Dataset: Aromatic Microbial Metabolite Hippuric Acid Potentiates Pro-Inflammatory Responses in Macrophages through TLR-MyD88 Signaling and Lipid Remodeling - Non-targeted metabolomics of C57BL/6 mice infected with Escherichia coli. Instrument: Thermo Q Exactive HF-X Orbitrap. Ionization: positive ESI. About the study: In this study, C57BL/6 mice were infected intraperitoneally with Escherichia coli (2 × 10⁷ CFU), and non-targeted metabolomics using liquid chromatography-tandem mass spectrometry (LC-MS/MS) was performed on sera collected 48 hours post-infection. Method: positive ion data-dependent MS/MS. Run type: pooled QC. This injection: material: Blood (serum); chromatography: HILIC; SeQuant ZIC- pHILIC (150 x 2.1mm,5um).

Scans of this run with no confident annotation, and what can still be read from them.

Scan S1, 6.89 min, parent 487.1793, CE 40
peak_list = [(112.051,999,"C4H6N3O+"),(244.094,116,"C9H14N3O5+")]
What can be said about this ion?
Ion formula probably C18H27N6O10+. Confidence 0.52.

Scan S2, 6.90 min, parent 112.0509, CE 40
peak_list = [(69.045,39,"C3H5N2+ (HNCO lost)"),(94.040,18,"C4H4N3+ (H2O lost)"),(95.024,150,"C4H3N2O+ (NH3 lost)"),(112.051,999,"C4H6N3O+ precursor")]
Annotation?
Likely Cytosine, N=c1ccnc(O)[nH]1 or a close isomer (C4H5N3O, [M+H]+). Confidence 0.74.
Structure candidates for C4H5N3O [M+H]+, most likely first: 0.45 Cytosine, N=c1ccnc(O)[nH]1; 0.55 other

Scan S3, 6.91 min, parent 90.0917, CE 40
peak_list = [(56.411,33),(59.742,33),(70.066,60),(72.081,999,"C4H10N+ (H2O lost)"),(90.092,555,"C4H12NO+ precursor")]
Which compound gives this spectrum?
Ion formula C4H12NO+; adduct and structure open. Possibly formed in the source. Confidence 1.00.
